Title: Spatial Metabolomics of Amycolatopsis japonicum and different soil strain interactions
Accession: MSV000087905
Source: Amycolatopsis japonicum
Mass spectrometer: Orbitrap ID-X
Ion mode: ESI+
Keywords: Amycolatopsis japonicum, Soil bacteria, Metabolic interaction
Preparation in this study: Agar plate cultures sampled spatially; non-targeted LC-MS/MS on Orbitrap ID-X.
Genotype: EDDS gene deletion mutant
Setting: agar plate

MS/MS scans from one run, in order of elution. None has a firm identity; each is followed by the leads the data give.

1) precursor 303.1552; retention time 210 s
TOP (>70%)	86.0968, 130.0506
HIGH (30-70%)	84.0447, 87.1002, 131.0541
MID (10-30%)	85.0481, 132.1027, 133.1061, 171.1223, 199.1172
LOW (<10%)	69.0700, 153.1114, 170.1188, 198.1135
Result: C13H23N2O6+; most likely C13H22N2O6 as [M+H]+. No structure assigned. A better scan would help confirm this. (p = 0.93).
Ranked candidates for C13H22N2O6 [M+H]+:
CC(=O)NC(CCC(=O)NC(CC(C)C)C(=O)O)C(=O)O (in silico): 0.17
other: 0.83

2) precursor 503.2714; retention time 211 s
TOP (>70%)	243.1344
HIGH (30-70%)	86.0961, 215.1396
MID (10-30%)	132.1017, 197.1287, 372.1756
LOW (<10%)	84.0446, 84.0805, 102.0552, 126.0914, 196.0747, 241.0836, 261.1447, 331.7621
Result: [M+H]+ of C22H38N4O9; a weak lead is CC(C)CC(N)C(=O)NC(CCC(=O)O)C(=O)NC(CCC(=O)O)C(=O)NC(CC(C)C)C(=O)O or something close to it. (p = 0.52).
Ranked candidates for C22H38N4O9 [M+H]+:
CC(C)CC(N)C(=O)NC(CCC(=O)O)C(=O)NC(CCC(=O)O)C(=O)NC(CC(C)C)C(=O)O: 0.27
other: 0.73

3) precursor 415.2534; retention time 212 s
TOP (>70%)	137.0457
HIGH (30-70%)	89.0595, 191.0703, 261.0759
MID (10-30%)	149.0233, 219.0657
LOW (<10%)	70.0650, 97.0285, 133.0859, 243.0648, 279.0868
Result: Tentative composition C18H39O10+. A better scan would help confirm this.

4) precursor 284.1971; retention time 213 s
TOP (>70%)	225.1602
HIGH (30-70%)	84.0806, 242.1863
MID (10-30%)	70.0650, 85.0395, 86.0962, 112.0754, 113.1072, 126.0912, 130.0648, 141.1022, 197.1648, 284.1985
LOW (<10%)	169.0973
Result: Neutral losses: C2H2O to 242.1863. Main product ions: 242.1863 C12H24N3O2+, 225.1602 C12H21N2O2+, 197.1648 C11H21N2O+, 126.0912 C7H12NO+, 86.0962 C5H12N+, 84.0806 C5H10N+. C14H26N3O3+; most likely C14H25N3O3 as [M+H]+. No structure assigned. (p = 0.76).
Ranked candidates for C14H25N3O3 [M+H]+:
CC(=O)NCCCCC1NC(=O)C(CC(C)C)NC1=O (in silico): 0.15
other: 0.85

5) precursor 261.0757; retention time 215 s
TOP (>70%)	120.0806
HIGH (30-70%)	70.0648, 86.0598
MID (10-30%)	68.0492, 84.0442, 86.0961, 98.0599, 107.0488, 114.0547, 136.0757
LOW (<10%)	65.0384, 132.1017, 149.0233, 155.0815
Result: Small ions: 114.0547 C5H8NO2+, 107.0488 C7H7O+, 98.0599 C5H8NO+, 86.0961 C5H12N+, 86.0598 C4H8NO+, 84.0442 C4H6NO+, 70.0648 C4H8N+, 68.0492 C4H6N+. No confident formula. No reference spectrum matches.

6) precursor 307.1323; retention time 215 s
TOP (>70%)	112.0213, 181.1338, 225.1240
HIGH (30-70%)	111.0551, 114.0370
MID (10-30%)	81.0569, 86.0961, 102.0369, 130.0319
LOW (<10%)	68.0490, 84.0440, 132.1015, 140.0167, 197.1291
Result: C12H23N2O5S+; most likely C12H22N2O5S as [M+H]+. No structure assigned. (p = 0.74)

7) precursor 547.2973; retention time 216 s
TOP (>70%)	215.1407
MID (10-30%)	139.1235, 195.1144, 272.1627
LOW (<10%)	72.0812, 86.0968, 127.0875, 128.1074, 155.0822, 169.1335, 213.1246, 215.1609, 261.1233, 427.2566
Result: Small ions: 169.1335 C9H17N2O+, 86.0968 C5H12N+, 72.0812 C4H10N+. No confident formula. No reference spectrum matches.

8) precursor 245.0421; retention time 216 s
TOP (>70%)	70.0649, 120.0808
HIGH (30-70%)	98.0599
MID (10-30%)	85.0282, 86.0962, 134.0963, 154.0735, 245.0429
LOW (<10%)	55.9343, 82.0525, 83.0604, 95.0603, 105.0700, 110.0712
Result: Small ions: 110.0712 C5H8N3+, 98.0599 C5H8NO+, 95.0603 C5H7N2+, 85.0282 C4H5O2+, 70.0649 C4H8N+. Candidate ion formulas, none certain: C9H13N2O2S2+ (score 0.15, explains 84%). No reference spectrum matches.

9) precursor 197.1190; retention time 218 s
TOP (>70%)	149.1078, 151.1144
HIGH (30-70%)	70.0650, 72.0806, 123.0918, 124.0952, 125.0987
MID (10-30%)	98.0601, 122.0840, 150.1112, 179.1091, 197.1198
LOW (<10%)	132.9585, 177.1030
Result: Neutral losses: H2O to 179.1091. No confident formula. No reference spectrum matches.

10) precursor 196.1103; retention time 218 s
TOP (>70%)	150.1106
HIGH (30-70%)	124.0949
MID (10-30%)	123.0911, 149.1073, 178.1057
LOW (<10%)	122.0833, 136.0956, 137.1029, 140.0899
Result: No confident formula. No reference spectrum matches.

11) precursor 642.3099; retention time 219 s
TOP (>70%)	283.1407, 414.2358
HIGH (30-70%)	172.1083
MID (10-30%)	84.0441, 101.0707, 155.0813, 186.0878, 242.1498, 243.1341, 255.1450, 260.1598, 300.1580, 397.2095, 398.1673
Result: Small ions: 155.0813 C7H11N2O2+, 101.0707 C4H9N2O+, 84.0441 C4H6NO+. No confident formula. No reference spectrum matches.

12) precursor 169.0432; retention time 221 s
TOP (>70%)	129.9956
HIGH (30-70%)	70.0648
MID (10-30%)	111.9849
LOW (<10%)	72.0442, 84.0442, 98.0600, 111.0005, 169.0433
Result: Small ions: 70.0648 C4H8N+. No confident formula. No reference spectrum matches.

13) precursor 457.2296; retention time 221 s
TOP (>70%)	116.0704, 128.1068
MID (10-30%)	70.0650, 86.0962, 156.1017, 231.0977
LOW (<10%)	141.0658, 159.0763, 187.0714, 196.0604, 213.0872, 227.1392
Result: Fragment formulas: 128.1068 C7H14NO+, 116.0704 C5H10NO2+. Tentative composition C20H33N4O8+. (p = 0.51)

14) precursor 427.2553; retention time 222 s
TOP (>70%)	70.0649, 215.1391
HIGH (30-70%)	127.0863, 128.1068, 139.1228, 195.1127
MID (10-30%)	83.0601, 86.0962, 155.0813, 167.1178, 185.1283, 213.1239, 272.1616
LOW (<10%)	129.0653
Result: C20H35N4O6+; most likely C20H34N4O6 as [M+H]+. No structure assigned. (p = 0.88).
Ranked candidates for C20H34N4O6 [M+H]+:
CC(=O)NC(CC(C)C)C(=O)NCC(=O)N1CCCC1C(=O)NC(C(=O)O)C(C)C (in silico): 0.12
other: 0.88

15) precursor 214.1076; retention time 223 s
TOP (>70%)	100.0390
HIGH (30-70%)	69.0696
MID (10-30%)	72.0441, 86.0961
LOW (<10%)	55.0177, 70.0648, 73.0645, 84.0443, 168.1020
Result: [M+H-H2O]+ of C10H17NO5; a weak lead is 2-(3-carboxypropanoylamino)-3-methylpentanoic acid, CCC(C)C(NC(=O)CCC(=O)O)C(=O)O or something close to it. (p = 0.65).
Ranked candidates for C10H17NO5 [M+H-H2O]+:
2-(3-carboxypropanoylamino)-3-methylpentanoic acid, CCC(C)C(NC(=O)CCC(=O)O)C(=O)O: 0.65
N-succinyl-leucine, CC(C)CC(NC(=O)CCC(=O)O)C(=O)O: 0.06
other: 0.29
